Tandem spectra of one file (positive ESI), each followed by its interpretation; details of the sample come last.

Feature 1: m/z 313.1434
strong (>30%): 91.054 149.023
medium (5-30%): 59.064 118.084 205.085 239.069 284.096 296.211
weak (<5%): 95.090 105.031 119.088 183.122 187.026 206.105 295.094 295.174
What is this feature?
[M+H]+ of C19H20O4; probably Benzyl butyl phthalate, CCCCOC(=O)c1ccccc1C(=O)OCc1ccccc1 or a near isomer. Likely class: Benzene and substituted derivatives. (p = 0.79). Elutes at 512 s.
Fragment ions: 91.054 C7H7+; 149.023 C8H5O3+; 205.085 C12H13O3+; 239.069 C15H11O3+
Chance of each structure for C19H20O4 [M+H]+: Benzyl butyl phthalate, CCCCOC(=O)c1ccccc1C(=O)OCc1ccccc1: 0.44; none of these: 0.56

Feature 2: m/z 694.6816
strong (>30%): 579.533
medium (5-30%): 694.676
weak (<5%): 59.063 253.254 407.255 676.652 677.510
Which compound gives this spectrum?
Likely inorganic or metal-containing ion. (p = 0.80). Elutes at 520 s.

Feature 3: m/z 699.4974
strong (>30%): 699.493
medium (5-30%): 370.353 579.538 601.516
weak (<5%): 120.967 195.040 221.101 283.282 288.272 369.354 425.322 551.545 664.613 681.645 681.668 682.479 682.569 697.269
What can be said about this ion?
Ion formula probably C37H73NaO8P+. This scan alone may not settle the call. Elutes at 520 s.

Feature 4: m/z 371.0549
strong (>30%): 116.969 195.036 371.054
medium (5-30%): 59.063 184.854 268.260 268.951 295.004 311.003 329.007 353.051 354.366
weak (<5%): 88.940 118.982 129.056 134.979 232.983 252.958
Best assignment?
Likely metal adduct ion. This scan alone may not settle the call. (p = 0.71). Elutes at 522 s.

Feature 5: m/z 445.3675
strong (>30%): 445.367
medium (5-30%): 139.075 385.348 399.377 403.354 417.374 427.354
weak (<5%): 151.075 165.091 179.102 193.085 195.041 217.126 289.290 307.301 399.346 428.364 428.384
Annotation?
Ion formula probably C29H49O3+. Elutes at 550 s.

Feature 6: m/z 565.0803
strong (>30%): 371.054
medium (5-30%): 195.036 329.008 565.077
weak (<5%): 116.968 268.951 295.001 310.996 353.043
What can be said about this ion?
Formula candidates: C27H22N2O8PS+ (score 0.10, explains 100%). Elutes at 667 s.

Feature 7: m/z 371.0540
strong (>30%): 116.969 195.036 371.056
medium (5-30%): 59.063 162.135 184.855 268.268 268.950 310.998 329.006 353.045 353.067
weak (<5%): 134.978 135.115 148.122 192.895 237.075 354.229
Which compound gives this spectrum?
Likely metal adduct ion. (p = 0.78). Elutes at 677 s.

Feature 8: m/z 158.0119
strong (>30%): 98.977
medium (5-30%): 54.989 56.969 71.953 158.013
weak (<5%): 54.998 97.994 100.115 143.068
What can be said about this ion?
Likely inorganic or metal-containing ion. (p = 0.80). Elutes at 682 s.

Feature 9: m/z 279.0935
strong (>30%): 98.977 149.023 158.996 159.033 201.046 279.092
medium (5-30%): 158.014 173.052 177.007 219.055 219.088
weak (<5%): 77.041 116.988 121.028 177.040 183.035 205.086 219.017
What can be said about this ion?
Composition C18H16OP+; not identified further. Much of the strong signal is not assigned to this ion. Elutes at 682 s.

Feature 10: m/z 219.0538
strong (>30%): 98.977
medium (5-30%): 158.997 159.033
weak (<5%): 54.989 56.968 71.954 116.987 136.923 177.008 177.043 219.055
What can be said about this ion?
Likely metal adduct ion. (p = 0.60). Elutes at 1084 s.

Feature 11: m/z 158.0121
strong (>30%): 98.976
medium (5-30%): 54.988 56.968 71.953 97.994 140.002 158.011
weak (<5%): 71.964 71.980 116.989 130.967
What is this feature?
Likely inorganic or metal-containing ion. (p = 0.80). Elutes at 1090 s.

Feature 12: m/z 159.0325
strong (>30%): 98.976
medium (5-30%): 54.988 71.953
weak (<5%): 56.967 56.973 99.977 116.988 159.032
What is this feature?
Likely inorganic or metal-containing ion. (p = 0.80). Elutes at 1090 s.

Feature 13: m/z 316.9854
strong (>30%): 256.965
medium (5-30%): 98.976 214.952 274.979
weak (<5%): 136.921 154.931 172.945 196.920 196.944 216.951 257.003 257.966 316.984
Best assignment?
Likely inorganic or metal-containing ion. (p = 0.80). Elutes at 1092 s.

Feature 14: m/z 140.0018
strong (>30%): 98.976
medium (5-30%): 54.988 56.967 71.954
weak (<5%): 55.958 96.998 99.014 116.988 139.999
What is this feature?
Likely inorganic or metal-containing ion. (p = 0.80). Elutes at 1101 s.

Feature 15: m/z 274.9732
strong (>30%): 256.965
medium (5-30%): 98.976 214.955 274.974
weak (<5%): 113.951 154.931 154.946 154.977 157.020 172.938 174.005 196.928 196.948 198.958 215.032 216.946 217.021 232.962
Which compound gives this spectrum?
Likely inorganic or metal-containing ion. (p = 0.80). Elutes at 1104 s.

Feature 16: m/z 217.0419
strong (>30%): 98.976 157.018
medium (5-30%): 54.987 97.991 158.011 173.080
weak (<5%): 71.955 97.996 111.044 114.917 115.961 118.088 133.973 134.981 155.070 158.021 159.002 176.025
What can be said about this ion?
Likely iron adduct ion: FeC10H13N2+. (p = 0.71). Elutes at 1115 s.

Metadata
Species: Homo sapiens
This injection: clinical group: treatment-resistant depression; treatment: electroconvulsive therapy; method: QTOF positive mode; time: baseline before first ECT; material: blood plasma
Dataset: Metabolomics Workbench ST000775 - GNPS - Michigan Biomarkers for Refractory Depression (Bluebird) metabolomics pilot study
Tags: Metabolomics Workbench, ST000775, MS analysis
